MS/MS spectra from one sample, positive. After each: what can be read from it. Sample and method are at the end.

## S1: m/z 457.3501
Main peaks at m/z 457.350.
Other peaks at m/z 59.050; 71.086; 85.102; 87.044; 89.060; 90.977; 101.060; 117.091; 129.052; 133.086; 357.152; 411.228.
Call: By mass alone: 117.091 C6H13O2+, 101.060 C5H9O2+, 89.060 C4H9O2+, 87.044 C4H7O2+, 85.102 C6H13+, 71.086 C5H11+. RT = 38.0 min

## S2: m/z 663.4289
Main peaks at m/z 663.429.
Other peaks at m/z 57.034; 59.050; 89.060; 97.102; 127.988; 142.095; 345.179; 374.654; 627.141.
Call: By mass alone: 97.102 C7H13+, 89.060 C4H9O2+, 59.050 C3H7O+, 57.034 C3H5O+. RT = 38.4 min

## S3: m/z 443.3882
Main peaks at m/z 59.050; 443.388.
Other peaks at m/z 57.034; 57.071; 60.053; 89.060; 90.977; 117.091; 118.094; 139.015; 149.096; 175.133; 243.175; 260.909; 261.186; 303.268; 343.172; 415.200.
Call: Tentative composition C30H51O2+. RT = 38.6 min.
Peak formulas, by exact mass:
443.388: C30H51O2+ (precursor)
261.186: C17H25O2+
243.175: C17H23O+
149.096: C10H13O+
117.091: C6H13O2+
59.050: C3H7O+
57.071: C4H9+
57.034: C3H5O+

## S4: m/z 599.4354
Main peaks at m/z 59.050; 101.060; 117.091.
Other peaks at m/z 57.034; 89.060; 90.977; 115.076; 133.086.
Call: [M+H]+ of C30H62O11; a weak lead is CC(O)COC(C)COC(C)COC(C)COC(C)COCC(C)OCC(C)OCC(C)OCC(C)OCC(C)O or something close to it. Likely class: Organooxygen compounds. RT = 37.7 min.
Candidates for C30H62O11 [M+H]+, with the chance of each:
PPG (10), CC(O)COC(C)COC(C)COC(C)COC(C)COC(C)COC(C)COC(C)COC(C)COC(C)CO, p=0.30
CC(O)COC(C)COC(C)COC(C)COC(C)COCC(C)OCC(C)OCC(C)OCC(C)OCC(C)O, p=0.13
not listed, p=0.57
Peak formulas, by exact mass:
117.091: C6H13O2+
101.060: C5H9O2+
89.060: C4H9O2+
59.050: C3H7O+
57.034: C3H5O+

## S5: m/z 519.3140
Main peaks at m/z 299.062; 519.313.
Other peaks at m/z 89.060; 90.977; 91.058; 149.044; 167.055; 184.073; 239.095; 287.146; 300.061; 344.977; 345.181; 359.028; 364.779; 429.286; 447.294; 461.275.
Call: Reads as siloxane background ion. RT = 38.3 min

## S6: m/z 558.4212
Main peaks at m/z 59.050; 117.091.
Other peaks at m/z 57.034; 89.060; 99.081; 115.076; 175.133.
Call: Tentatively PPG (9), CC(O)COC(C)COC(C)COC(C)COC(C)COC(C)COC(C)COC(C)COC(C)CO (C27H56O10, [M+NH4]+). Likely class: Organooxygen compounds. RT = 38.1 min.
Candidates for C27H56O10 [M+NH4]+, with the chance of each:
PPG (9), CC(O)COC(C)COC(C)COC(C)COC(C)COC(C)COC(C)COC(C)COC(C)CO, p=0.58
not listed, p=0.42
Peak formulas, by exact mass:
175.133: C9H19O3+
117.091: C6H13O2+
115.076: C6H11O2+
89.060: C4H9O2+
59.050: C3H7O+
57.034: C3H5O+

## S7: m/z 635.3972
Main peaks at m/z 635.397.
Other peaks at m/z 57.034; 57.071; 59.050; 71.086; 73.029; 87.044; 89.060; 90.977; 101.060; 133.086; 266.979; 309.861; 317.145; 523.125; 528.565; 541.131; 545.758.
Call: By mass alone: 133.086 C6H13O3+, 101.060 C5H9O2+, 89.060 C4H9O2+, 87.044 C4H7O2+, 73.029 C3H5O2+, 71.086 C5H11+, 57.071 C4H9+, 57.034 C3H5O+. RT = 37.9 min

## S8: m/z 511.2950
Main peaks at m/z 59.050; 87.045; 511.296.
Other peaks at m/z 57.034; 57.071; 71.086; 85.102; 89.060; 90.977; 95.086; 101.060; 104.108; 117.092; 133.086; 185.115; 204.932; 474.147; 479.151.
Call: By mass alone: 133.086 C6H13O3+, 117.092 C6H13O2+, 104.108 C5H14NO+, 101.060 C5H9O2+, 89.060 C4H9O2+, 87.045 C4H7O2+, 71.086 C5H11+. RT = 38.7 min

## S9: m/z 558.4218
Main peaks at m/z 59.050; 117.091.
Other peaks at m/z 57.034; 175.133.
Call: Tentatively PPG (9), CC(O)COC(C)COC(C)COC(C)COC(C)COC(C)COC(C)COC(C)COC(C)CO (C27H56O10, [M+NH4]+). Likely class: Organooxygen compounds. RT = 38.5 min.
Candidates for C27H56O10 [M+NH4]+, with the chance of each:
PPG (9), CC(O)COC(C)COC(C)COC(C)COC(C)COC(C)COC(C)COC(C)COC(C)CO, p=0.58
not listed, p=0.42
Peak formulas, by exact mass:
175.133: C9H19O3+
117.091: C6H13O2+
59.050: C3H7O+
57.034: C3H5O+

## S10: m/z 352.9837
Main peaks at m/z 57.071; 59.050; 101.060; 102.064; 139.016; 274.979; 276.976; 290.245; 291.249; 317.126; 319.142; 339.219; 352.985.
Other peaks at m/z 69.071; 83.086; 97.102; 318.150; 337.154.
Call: By mass alone: 101.060 C5H9O2+, 97.102 C7H13+. RT = 38.2 min

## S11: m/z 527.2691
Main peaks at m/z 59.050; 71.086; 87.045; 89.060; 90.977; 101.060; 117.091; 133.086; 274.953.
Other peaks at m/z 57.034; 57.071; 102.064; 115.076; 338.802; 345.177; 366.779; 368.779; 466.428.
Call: Ion formula C29H45KO4P+; adduct and structure open. Another ion of the same compound would help confirm this. RT = 38.4 min

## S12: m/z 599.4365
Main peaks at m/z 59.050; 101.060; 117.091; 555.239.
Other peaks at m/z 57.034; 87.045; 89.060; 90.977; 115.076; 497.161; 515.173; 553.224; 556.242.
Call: [M+H]+ of C30H62O11; probably PPG (10), CC(O)COC(C)COC(C)COC(C)COC(C)COC(C)COC(C)COC(C)COC(C)COC(C)CO or a near isomer. Likely class: Organooxygen compounds. RT = 38.3 min.
Candidates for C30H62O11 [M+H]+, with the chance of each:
PPG (10), CC(O)COC(C)COC(C)COC(C)COC(C)COC(C)COC(C)COC(C)COC(C)COC(C)CO, p=0.43
CC(O)COC(C)COC(C)COC(C)COC(C)COCC(C)OCC(C)OCC(C)OCC(C)OCC(C)O, p=0.05
not listed, p=0.52
Peak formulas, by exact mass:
117.091: C6H13O2+
115.076: C6H11O2+
101.060: C5H9O2+
89.060: C4H9O2+
59.050: C3H7O+
57.034: C3H5O+

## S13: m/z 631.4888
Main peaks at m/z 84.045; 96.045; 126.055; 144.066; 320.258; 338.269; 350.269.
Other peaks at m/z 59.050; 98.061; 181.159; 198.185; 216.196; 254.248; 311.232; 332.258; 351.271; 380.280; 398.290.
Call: By mass alone: 144.066 C6H10NO3+, 126.055 C6H8NO2+, 96.045 C5H6NO+, 84.045 C4H6NO+. RT = 37.6 min

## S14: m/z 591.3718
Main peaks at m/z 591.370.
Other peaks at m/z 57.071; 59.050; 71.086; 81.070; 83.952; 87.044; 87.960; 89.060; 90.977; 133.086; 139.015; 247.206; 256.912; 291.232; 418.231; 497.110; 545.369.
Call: Precursor loses CH2O2 to 545.369. By mass alone: 133.086 C6H13O3+, 89.060 C4H9O2+, 87.044 C4H7O2+, 81.070 C6H9+, 71.086 C5H11+. RT = 38.1 min

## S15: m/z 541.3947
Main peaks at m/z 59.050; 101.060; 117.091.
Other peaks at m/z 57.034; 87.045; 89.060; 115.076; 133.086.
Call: [M+H]+ of C27H56O10; probably PPG (9), CC(O)COC(C)COC(C)COC(C)COC(C)COC(C)COC(C)COC(C)COC(C)CO or a near isomer. Likely class: Organooxygen compounds. RT = 38.2 min.
Candidates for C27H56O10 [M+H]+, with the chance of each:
PPG (9), CC(O)COC(C)COC(C)COC(C)COC(C)COC(C)COC(C)COC(C)COC(C)CO, p=0.37
not listed, p=0.63
Peak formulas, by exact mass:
133.086: C6H13O3+
117.091: C6H13O2+
115.076: C6H11O2+
101.060: C5H9O2+
89.060: C4H9O2+
59.050: C3H7O+
57.034: C3H5O+

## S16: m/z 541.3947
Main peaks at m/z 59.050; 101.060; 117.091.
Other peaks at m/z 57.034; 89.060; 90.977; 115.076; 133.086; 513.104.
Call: [M+H]+ of C27H56O10; probably PPG (9), CC(O)COC(C)COC(C)COC(C)COC(C)COC(C)COC(C)COC(C)COC(C)CO or a near isomer. Likely class: Organooxygen compounds. RT = 37.6 min.
Candidates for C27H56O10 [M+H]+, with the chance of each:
PPG (9), CC(O)COC(C)COC(C)COC(C)COC(C)COC(C)COC(C)COC(C)COC(C)CO, p=0.36
not listed, p=0.64
Peak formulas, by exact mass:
117.091: C6H13O2+
101.060: C5H9O2+
89.060: C4H9O2+
59.050: C3H7O+
57.034: C3H5O+

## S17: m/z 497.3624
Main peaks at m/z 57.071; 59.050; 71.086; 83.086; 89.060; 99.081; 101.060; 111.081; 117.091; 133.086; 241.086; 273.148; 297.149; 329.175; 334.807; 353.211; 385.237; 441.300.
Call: By mass alone: 133.086 C6H13O3+, 117.091 C6H13O2+, 111.081 C7H11O+, 101.060 C5H9O2+, 99.081 C6H11O+, 89.060 C4H9O2+, 83.086 C6H11+, 71.086 C5H11+. RT = 37.9 min

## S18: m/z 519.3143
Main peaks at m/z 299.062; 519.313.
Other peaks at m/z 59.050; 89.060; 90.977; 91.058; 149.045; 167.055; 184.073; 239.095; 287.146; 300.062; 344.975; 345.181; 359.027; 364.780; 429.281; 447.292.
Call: Reads as siloxane background ion. RT = 38.7 min

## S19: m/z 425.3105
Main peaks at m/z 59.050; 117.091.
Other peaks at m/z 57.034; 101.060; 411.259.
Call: [M+H]+ of C21H44O8, probably PPG (7), CC(O)COC(C)COC(C)COC(C)COC(C)COC(C)COC(C)CO. Likely class: Organooxygen compounds. RT = 38.2 min.
Candidates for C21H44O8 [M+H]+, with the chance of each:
PPG (7), CC(O)COC(C)COC(C)COC(C)COC(C)COC(C)COC(C)CO, p=0.72
not listed, p=0.28
Peak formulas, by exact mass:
117.091: C6H13O2+
101.060: C5H9O2+
59.050: C3H7O+
57.034: C3H5O+

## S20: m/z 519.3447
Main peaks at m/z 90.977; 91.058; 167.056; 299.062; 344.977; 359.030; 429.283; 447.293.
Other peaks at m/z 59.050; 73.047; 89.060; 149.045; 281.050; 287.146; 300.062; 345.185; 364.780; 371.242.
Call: Reads as siloxane background ion. RT = 37.9 min

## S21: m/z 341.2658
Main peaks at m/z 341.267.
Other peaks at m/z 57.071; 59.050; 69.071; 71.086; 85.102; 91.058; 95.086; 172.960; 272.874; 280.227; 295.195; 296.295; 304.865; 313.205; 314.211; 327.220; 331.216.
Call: By mass alone: 95.086 C7H11+, 85.102 C6H13+, 71.086 C5H11+, 69.071 C5H9+. RT = 37.8 min

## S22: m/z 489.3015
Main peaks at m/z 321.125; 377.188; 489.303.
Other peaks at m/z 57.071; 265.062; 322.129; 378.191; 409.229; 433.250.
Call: Tentative composition C23H46NaO9+. Another ion of the same compound would help confirm this. RT = 38.3 min

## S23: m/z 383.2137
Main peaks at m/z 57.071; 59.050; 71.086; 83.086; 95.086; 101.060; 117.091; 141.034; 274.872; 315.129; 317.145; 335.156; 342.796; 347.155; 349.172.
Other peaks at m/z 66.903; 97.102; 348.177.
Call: Precursor loses H2O + NH3 to 348.177. By mass alone: 117.091 C6H13O2+, 101.060 C5H9O2+, 97.102 C7H13+, 95.086 C7H11+, 83.086 C6H11+, 71.086 C5H11+. RT = 38.0 min

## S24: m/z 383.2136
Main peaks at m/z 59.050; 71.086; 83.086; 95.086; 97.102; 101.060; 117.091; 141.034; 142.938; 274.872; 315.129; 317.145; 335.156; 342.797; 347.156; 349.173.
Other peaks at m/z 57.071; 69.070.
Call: By mass alone: 117.091 C6H13O2+, 101.060 C5H9O2+, 97.102 C7H13+, 95.086 C7H11+, 83.086 C6H11+, 71.086 C5H11+, 69.070 C5H9+. RT = 38.3 min

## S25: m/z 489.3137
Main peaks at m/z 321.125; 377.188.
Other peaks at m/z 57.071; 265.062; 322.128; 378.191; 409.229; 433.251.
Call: C29H46O4P+; most likely C29H45O4P as [M+H]+. No structure assigned. RT = 38.4 min

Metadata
Organism: Bathymodiolus gladius
Mass spectrometer: Q Exactive
Preparation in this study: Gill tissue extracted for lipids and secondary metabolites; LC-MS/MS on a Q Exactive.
Material: gill tissue
Dataset: Bathymodiolus comp
Accession: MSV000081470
